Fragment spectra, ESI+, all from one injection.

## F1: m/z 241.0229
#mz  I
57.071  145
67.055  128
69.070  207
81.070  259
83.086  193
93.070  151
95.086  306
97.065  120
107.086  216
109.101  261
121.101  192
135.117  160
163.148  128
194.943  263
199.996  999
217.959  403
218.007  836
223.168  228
No annotation. Eluted at 294 s.

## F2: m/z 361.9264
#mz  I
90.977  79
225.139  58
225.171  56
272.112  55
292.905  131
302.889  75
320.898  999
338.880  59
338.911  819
Likely inorganic or metal-containing ion. Estimated probability 0.80. Eluted at 90 s.

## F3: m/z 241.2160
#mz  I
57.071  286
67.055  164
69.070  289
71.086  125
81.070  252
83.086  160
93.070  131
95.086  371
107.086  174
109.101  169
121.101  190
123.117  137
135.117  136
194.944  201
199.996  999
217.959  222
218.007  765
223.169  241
Ion C15H29O2+, likely [M+H]+ of C15H28O2; structure open. Eluted at 335 s.

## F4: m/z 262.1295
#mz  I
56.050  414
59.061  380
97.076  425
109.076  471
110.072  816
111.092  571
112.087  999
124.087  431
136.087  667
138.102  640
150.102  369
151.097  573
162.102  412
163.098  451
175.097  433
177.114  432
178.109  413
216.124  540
Best ion formula, uncertain: C12H16N5O2+. Another ion of the same compound would help confirm this. Estimated probability 0.82. Eluted at 649 s.
Fragment ions: 56.050 = C3H6N+; 59.061 = C2H7N2+; 97.076 = C5H9N2+ loss of C7H7N3O2; 109.076 = C6H9N2+ loss of C6H7N3O2; 110.072 = C5H8N3+ loss of C7H8N2O2; 111.092 = C6H11N2+ loss of C6H5N3O2; 112.087 = C5H10N3+ loss of C7H6N2O2; 124.087 = C6H10N3+ loss of C6H6N2O2; 136.087 = C7H10N3+ loss of C5H6N2O2; 138.102 = C7H12N3+ loss of C5H4N2O2; 150.102 = C8H12N3+ loss of C4H4N2O2; 151.097 = C7H11N4+ loss of C5H5NO2; 162.102 = C9H12N3+ loss of C3H4N2O2; 163.098 = C8H11N4+ loss of C4H5NO2; 175.097 = C9H11N4+ loss of C3H5NO2; 178.109 = C8H12N5+ loss of C4H4O2; 216.124 = C11H14N5+ loss of CH2O2

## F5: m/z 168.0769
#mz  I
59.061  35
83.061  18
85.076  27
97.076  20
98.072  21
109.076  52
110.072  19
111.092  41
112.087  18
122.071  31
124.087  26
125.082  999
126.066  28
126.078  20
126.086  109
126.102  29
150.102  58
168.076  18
Best ion formula, uncertain: C7H10N3O2+. Much of the strong signal is not assigned to this ion. Eluted at 648 s.

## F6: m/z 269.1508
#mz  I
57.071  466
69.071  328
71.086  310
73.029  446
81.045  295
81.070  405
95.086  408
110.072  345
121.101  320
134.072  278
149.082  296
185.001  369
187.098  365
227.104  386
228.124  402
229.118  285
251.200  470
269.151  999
Losses from the precursor: C3H6 to 227.104. Fragments with one fitting formula: 121.101 C9H13+, 95.086 C7H11+, 81.070 C6H9+, 81.045 C4H5N2+, 73.029 C3H5O2+, 71.086 C5H11+, 69.071 C5H9+, 57.071 C4H9+. Eluted at 611 s.

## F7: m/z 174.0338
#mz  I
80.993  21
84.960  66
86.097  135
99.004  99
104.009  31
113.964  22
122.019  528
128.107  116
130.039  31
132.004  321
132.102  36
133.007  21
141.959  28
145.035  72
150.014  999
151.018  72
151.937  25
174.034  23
Not annotated. Eluted at 310 s.

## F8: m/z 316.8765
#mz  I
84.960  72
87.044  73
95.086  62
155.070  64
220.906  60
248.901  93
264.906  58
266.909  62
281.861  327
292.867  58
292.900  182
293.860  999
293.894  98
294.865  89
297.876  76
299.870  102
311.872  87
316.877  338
Likely inorganic or metal-containing ion. Estimated probability 0.80. Eluted at 94 s.

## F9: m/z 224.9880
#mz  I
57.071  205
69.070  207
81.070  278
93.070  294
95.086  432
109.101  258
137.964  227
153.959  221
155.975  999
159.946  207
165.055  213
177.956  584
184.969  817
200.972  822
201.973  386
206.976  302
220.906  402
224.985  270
Not annotated. Eluted at 69 s.

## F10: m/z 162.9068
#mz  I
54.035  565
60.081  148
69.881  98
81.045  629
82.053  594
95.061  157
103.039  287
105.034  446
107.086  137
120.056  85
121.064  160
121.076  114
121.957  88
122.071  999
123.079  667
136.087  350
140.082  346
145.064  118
Unknown. Eluted at 543 s.

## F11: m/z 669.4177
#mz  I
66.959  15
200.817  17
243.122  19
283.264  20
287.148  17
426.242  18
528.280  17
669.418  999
Ion formula C34H62NaO11+; adduct and structure open. Another ion of the same compound would help confirm this. Eluted at 399 s.

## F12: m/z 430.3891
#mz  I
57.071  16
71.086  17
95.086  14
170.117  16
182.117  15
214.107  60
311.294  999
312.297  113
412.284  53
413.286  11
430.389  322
Best ion formula, uncertain: C25H52NO4+. Estimated probability 0.87. Eluted at 451 s.
Fragment ions: 311.294 = C20H39O2+ loss of C5H13NO2; 430.389 = C25H52NO4+ precursor
Possible structures for C25H52NO4 [M]+ (probability): bis(2-hydroxyethyl)-methyl-(2-octadecanoyloxyethyl)azanium, CCCCCCCCCCCCCCCCCC(=O)OCC[N+](C)(CCO)CCO 45%; something else 55%

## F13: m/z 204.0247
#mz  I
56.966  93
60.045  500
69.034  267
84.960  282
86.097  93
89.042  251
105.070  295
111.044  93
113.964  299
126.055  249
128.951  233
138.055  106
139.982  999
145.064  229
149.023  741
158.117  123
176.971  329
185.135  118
Not annotated. Eluted at 245 s.

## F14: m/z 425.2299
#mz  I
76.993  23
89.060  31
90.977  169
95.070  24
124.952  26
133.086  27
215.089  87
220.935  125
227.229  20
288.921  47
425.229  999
Fragments with one fitting formula: 133.086 C6H13O3+, 89.060 C4H9O2+. Commonly read as 133.086 (polyethylene glycol unit), 89.060 (polyethylene glycol unit), though other structures fit. Eluted at 351 s.

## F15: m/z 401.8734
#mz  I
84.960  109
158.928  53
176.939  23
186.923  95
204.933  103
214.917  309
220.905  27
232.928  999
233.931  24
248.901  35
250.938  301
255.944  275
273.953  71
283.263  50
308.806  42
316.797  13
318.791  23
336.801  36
Likely inorganic or metal-containing ion. Estimated probability 0.80. Eluted at 736 s.

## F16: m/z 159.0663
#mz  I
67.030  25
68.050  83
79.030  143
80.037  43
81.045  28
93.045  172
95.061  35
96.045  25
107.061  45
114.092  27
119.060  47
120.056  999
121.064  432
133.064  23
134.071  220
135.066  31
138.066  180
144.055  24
Best ion formula, uncertain: C8H7N4+. Another ion of the same compound would help confirm this. Estimated probability 0.88. Eluted at 634 s.
Fragment ions: 79.030 = C4H3N2+ loss of C4H4N2; 93.045 = C5H5N2+ loss of C3H2N2; 119.060 = C7H7N2+ loss of CN2; 120.056 = C6H6N3+ loss of C2HN

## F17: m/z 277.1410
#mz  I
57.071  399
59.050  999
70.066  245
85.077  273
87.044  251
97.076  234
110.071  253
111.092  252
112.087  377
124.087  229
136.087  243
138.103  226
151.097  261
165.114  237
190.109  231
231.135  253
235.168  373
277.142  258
Losses from the precursor: CH2O2 to 231.135. Formula candidates: C12H17N6O2+ (89% of fragment height). Assuming C12H17N6O2+: fragment formulas: 231.135 C11H15N6+, 190.109 C9H12N5+, 165.114 C8H13N4+, 138.103 C7H12N3+, 136.087 C7H10N3+, 124.087 C6H10N3+, 112.087 C5H10N3+, 111.092 C6H11N2+, 110.071 C5H8N3+, 97.076 C5H9N2+, 87.044 C4H7O2+, 85.077 C4H9N2+, 70.066 C4H8N+, 59.050 C3H7O+, 57.071 C4H9+. Eluted at 604 s.

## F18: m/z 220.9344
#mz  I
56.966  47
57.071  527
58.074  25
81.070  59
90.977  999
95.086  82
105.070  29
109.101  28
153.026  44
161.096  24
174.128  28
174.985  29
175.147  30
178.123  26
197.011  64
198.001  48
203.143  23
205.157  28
Unknown. Eluted at 414 s.

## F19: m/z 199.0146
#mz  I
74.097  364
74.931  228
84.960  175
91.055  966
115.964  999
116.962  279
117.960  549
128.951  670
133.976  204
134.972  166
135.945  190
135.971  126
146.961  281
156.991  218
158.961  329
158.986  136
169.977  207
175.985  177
Likely inorganic or metal-containing ion. Estimated probability 0.65. Eluted at 730 s.

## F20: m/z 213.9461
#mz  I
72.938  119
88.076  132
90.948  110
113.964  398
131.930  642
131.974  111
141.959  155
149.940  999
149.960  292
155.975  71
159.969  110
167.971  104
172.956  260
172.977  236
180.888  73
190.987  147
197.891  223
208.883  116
Likely inorganic or metal-containing ion. Estimated probability 0.80. Eluted at 747 s.

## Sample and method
Acquired on: Q Exactive
Run type: standard
Method: C18 positive ESI Q Exactive Plus
Project: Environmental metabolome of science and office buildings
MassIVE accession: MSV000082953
